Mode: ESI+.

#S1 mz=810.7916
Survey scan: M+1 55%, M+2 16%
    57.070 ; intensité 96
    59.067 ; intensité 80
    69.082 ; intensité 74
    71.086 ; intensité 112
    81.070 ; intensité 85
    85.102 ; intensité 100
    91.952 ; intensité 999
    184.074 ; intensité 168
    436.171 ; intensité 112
Best ion formula, uncertain: C51H104NO5+. Much of the strong signal is not assigned to this ion. Retention time: 21.8 min. Energy setting: 27.5.

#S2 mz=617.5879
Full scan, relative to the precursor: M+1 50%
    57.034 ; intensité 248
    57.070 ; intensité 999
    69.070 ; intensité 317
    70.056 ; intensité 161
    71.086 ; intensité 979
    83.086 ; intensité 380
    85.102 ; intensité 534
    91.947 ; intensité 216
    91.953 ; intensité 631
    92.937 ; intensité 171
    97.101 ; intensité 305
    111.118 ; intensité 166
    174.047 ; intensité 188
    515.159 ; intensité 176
Best ion formula, uncertain: C41H77O3+. (p = 0.62). Retention time: 21.8 min. Energy setting: 27.5.
Annotated peaks: m/z 57.034 C3H5O+ | m/z 57.070 C4H9+ | m/z 69.070 C5H9+ | m/z 71.086 C5H11+ | m/z 83.086 C6H11+ | m/z 85.102 C6H13+ | m/z 97.101 C7H13+ | m/z 111.118 C8H15+
Chance of each structure for C41H76O3 [M+H]+: CC(C)CCCCCCCCCCCCCCCOCC(CO)OCCCCCCCCC1CCC2C(C1)C1C3CCC3C21 (in silico), p=0.04 | CC(C)CCCCCCCCCCCCCCCOCC(CO)OCCCCCCCCC1CCC2C3C=CCCC3C2C1 (in silico), p=0.03 | CCCCCCCCCCCCCCCCCCOCC(CO)OCCCCCCCCC1CCC2C(C1)C1C3CCC3C21 (in silico), p=0.03 | none of these, p=0.90

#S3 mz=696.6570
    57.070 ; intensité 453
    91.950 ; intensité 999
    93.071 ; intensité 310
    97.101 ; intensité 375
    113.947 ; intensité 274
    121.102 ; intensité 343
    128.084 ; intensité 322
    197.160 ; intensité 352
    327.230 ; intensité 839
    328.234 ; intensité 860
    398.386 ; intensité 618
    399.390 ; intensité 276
Best ion formula, uncertain: C47H84NO2+. The selected precursor is its M+2 isotope peak. The spectrum may be mixed. Retention time: 21.8 min. Energy setting: 27.5.

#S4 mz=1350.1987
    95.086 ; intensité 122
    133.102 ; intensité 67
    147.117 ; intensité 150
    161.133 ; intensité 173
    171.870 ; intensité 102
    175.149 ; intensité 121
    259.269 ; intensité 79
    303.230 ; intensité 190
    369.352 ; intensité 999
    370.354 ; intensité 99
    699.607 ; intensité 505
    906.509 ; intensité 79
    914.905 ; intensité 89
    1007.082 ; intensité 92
Probably CE 20:3, C47H78O2, as [2M+H]+. Another ion of the same compound would help confirm this. (p = 0.74) The spectrum may be mixed. Retention time: 21.8 min. Energy setting: 27.5.
Annotated peaks: m/z 95.086 C7H11+ | m/z 133.102 C10H13+ | m/z 147.117 C11H15+ | m/z 161.133 C12H17+ | m/z 175.149 C13H19+ | m/z 369.352 C27H45+

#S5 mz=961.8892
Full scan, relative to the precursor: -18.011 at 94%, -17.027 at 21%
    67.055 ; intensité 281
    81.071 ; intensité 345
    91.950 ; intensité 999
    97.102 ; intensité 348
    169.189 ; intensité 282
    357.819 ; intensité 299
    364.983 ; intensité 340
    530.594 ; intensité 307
Best ion formula, uncertain: C60H117N2O6+. Another ion of the same compound would help confirm this. Much of the strong signal is not assigned to this ion. Retention time: 21.8 min. Energy setting: 27.5.

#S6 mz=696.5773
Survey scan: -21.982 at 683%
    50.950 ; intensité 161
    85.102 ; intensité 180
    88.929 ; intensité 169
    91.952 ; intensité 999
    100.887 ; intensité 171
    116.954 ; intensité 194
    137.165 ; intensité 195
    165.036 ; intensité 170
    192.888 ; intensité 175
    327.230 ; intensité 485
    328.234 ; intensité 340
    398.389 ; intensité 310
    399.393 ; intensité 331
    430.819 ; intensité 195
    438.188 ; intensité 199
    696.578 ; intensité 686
Best ion formula, uncertain: C47H76NaO2+. The selected precursor is its M+1 isotope peak. Retention time: 21.8 min. Energy setting: 27.5.

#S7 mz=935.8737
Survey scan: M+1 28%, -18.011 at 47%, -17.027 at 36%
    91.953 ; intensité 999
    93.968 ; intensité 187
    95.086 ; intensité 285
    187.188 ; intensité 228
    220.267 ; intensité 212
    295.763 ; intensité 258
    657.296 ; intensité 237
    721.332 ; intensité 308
Ion formula C58H115N2O6+; adduct and structure open. Another ion of the same compound would help confirm this. Much of the strong signal is not assigned to this ion. Retention time: 21.8 min. Energy setting: 27.5.

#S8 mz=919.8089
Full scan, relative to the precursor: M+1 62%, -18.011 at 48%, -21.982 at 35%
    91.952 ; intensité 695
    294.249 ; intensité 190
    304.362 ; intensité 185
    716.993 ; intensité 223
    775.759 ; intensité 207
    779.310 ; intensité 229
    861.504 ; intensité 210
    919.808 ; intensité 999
Ion formula C59H108NaO5+; adduct and structure open. Another ion of the same compound would help confirm this. Much of the strong signal is not assigned to this ion. Retention time: 21.8 min. Energy setting: 27.5.

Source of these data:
Mass spectrometer: Thermo Q Exactive Orbitrap
Run type: pooled QC
Run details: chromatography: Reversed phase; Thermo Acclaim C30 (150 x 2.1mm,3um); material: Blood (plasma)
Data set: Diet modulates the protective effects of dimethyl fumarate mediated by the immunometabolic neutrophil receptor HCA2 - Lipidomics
